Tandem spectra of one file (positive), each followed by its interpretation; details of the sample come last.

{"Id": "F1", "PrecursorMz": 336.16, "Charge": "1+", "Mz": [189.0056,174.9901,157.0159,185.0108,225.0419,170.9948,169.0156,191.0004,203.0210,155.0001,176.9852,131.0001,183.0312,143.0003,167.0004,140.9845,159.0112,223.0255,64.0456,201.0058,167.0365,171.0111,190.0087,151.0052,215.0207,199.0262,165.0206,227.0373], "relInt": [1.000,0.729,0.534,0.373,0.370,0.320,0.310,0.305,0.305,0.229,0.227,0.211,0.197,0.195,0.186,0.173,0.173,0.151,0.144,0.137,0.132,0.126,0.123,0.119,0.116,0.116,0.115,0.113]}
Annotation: Reads as metal adduct ion. (p = 0.64). Observed at 6.9 min.

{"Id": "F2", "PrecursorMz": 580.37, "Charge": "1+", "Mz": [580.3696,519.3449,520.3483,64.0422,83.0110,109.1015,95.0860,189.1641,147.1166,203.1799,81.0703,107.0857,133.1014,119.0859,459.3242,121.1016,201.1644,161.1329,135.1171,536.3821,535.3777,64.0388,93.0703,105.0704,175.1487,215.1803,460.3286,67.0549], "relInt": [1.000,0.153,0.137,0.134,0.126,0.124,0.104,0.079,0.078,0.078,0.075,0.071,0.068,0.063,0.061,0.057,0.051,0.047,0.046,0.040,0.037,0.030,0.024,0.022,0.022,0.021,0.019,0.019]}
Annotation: Tentative composition C34H52NaO6+. What was isolated is the M+1 isotope of that ion. (p = 0.68). Observed at 7.0 min.

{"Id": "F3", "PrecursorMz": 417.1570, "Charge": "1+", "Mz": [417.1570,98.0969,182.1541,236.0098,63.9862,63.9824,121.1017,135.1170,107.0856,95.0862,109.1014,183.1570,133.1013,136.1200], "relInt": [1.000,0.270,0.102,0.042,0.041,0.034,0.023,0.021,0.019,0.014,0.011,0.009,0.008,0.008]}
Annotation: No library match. No formula scored well. By mass alone: 107.0856 C8H11+, 98.0969 C6H12N+, 95.0862 C7H11+. Observed at 6.9 min.

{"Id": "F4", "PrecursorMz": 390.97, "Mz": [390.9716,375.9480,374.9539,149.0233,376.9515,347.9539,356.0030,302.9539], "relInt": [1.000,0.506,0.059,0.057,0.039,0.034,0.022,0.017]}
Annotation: Reads as inorganic or metal-containing ion. (p = 0.80). Observed at 6.9 min.

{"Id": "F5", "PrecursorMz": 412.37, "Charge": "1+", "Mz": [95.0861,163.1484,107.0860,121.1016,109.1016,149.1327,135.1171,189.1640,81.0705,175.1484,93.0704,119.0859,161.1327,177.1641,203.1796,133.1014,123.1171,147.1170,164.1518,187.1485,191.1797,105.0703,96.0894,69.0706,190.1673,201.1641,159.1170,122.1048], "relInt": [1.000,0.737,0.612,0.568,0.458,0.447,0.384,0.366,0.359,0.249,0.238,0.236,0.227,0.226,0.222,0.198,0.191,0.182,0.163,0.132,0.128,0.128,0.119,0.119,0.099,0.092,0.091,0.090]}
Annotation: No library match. No formula scored well. By mass alone: 163.1484 C12H19+, 161.1327 C12H17+, 159.1170 C12H15+, 149.1327 C11H17+, 147.1170 C11H15+, 133.1014 C10H13+, 123.1171 C9H15+, 119.0859 C9H11+, 109.1016 C8H13+, 107.0860 C8H11+, 105.0703 C8H9+, 95.0861 C7H11+, 93.0704 C7H9+, 81.0705 C6H9+, 69.0706 C5H9+. Observed at 7.0 min.

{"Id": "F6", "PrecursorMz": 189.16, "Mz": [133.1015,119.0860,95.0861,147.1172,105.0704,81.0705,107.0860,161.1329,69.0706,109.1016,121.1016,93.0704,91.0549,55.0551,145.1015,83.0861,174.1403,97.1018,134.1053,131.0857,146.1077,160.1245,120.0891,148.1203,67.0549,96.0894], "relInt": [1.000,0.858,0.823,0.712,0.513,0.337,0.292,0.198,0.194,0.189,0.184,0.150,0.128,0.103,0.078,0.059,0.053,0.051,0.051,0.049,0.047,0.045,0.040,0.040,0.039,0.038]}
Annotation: The ion at 95.0861 would be the monomer if this is a proton-bound dimer. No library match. No formula scored well. By mass alone: 109.1016 C8H13+, 97.1018 C7H13+, 95.0861 C7H11+, 83.0861 C6H11+. Observed at 7.0 min.

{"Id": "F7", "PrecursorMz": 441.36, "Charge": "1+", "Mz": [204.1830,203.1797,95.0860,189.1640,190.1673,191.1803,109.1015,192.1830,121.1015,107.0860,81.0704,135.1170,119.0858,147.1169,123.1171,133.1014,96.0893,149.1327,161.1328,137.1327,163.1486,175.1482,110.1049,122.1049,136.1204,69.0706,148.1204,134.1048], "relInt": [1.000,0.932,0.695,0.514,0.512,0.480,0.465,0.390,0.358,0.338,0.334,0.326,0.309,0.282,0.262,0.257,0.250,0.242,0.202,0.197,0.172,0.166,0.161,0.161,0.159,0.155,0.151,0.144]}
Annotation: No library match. No formula scored well. By mass alone: 163.1486 C12H19+, 161.1328 C12H17+, 149.1327 C11H17+, 147.1169 C11H15+, 137.1327 C10H17+, 133.1014 C10H13+, 123.1171 C9H15+, 119.0858 C9H11+, 109.1015 C8H13+, 107.0860 C8H11+, 95.0860 C7H11+, 81.0704 C6H9+, 69.0706 C5H9+. Observed at 7.0 min.

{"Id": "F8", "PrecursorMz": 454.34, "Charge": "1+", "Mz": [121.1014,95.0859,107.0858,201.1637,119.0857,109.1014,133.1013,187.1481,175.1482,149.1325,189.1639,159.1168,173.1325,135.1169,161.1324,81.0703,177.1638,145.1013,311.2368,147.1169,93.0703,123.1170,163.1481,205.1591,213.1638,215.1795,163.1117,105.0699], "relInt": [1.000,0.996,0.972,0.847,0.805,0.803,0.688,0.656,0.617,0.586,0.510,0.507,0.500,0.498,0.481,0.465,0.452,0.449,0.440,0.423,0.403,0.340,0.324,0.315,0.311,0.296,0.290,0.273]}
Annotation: Tentatively CC(C)=C1CCC2(C)C1CCC1(C)C2C(=O)C=C2C3CC(C)(C(=O)O)CCC3(C)CCC21C or a related isomer (C30H44O3, [M+H]+). Class: Prenol lipids. What was isolated is the M+1 isotope of that ion. (p = 0.50). Observed at 7.0 min.

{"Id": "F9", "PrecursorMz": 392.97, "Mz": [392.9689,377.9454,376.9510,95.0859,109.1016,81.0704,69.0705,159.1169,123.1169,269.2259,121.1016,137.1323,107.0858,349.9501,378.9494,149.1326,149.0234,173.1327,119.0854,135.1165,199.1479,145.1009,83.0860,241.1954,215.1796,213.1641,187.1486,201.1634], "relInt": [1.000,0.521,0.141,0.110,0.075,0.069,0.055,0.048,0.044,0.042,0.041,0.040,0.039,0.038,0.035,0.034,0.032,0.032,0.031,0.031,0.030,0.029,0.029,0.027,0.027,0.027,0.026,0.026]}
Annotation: Reads as inorganic or metal-containing ion. This scan alone may not settle the call. (p = 0.78). Observed at 7.0 min.

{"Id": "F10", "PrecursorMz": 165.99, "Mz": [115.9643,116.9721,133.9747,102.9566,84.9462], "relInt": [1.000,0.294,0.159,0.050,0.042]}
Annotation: Reads as inorganic or metal-containing ion. (p = 0.80). Observed at 7.1 min.

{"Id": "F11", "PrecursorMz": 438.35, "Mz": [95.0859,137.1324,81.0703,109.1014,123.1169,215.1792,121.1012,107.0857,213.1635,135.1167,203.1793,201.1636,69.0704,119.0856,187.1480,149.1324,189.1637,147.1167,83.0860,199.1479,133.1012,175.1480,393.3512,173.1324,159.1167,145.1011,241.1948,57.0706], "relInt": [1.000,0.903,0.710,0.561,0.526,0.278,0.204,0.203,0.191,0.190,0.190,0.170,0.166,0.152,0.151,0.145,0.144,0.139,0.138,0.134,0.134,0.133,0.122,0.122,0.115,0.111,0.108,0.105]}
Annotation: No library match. No formula scored well. By mass alone: 173.1324 C13H17+, 159.1167 C12H15+, 149.1324 C11H17+, 147.1167 C11H15+, 145.1011 C11H13+, 137.1324 C10H17+, 133.1012 C10H13+, 123.1169 C9H15+, 119.0856 C9H11+, 109.1014 C8H13+, 107.0857 C8H11+, 95.0859 C7H11+, 83.0860 C6H11+, 81.0703 C6H9+, 69.0704 C5H9+. Observed at 6.9 min.

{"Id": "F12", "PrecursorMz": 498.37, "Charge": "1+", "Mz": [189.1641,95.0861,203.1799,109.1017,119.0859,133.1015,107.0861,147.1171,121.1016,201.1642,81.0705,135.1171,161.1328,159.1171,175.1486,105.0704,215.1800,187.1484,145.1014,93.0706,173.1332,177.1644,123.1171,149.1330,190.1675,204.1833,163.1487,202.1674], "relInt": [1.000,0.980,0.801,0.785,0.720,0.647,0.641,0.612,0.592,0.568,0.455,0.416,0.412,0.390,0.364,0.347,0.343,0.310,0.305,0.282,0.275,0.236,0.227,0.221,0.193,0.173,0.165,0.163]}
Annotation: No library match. No formula scored well. By mass alone: 173.1332 C13H17+, 163.1487 C12H19+, 161.1328 C12H17+, 159.1171 C12H15+, 149.1330 C11H17+, 147.1171 C11H15+, 145.1014 C11H13+, 133.1015 C10H13+, 123.1171 C9H15+, 119.0859 C9H11+, 109.1017 C8H13+, 107.0861 C8H11+, 105.0704 C8H9+, 95.0861 C7H11+, 93.0706 C7H9+, 81.0705 C6H9+. Observed at 7.0 min.

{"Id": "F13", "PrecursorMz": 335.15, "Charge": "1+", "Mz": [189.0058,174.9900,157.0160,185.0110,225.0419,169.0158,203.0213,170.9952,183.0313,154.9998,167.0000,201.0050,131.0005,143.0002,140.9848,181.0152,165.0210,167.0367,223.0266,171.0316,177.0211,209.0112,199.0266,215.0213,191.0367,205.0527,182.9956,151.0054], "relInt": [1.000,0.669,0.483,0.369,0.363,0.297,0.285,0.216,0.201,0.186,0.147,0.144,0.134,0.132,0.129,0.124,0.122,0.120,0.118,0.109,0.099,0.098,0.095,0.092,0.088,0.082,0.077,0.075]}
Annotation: Reads as nickel adduct ion (NiC16H27N3O+). (p = 0.84). Observed at 7.0 min.

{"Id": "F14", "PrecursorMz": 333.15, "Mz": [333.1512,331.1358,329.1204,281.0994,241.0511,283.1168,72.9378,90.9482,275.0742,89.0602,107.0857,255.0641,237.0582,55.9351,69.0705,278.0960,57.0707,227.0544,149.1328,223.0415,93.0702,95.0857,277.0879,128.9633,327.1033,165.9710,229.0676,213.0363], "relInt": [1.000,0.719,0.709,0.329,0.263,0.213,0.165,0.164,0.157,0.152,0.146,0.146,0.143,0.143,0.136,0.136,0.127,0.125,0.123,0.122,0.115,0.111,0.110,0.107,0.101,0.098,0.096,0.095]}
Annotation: Reads as iron adduct ion (FeC16H27N3O+). This scan alone may not settle the call. (p = 0.69). Observed at 6.9 min.

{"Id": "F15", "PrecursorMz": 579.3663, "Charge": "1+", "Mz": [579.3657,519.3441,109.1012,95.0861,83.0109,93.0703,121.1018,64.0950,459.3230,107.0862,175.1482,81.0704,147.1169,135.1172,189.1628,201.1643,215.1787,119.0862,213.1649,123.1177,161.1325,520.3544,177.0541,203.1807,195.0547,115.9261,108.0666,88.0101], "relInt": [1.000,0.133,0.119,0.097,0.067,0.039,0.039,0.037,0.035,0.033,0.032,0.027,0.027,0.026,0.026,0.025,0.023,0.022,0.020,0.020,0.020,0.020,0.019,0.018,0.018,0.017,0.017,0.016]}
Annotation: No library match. No formula scored well. By mass alone: 161.1325 C12H17+, 147.1169 C11H15+, 119.0862 C9H11+, 109.1012 C8H13+, 107.0862 C8H11+, 95.0861 C7H11+, 93.0703 C7H9+, 81.0704 C6H9+. Observed at 6.9 min.

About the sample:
Organism or sample type: Euphorbiaceae
Acquired on: Q-Exactive Plus
Study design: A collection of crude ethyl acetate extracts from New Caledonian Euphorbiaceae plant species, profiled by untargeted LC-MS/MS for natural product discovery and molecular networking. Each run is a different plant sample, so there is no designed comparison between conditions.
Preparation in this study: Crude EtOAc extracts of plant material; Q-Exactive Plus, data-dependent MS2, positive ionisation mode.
Extract: ethyl acetate
Method: Q-Exactive Plus, ddMS2, positive mode
Setting: New Caledonia
Material: plant crude extract
Project: New Caledonian Euphorbiaceae part1
